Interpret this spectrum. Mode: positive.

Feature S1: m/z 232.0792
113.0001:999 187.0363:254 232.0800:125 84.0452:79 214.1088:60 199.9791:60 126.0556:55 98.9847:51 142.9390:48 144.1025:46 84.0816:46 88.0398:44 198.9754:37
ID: Tentative formulas, best first: C7H15NNaO6+ 0.17. Retention 0.6 min.

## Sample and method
Source given for the study: environmental samples
Acquired on: Q Exactive
Study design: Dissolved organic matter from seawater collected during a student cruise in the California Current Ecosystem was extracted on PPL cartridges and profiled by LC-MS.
Material: seawater dissolved organic matter
Setting: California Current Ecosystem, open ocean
Extract: solid-phase extraction, PPL cartridge
Project: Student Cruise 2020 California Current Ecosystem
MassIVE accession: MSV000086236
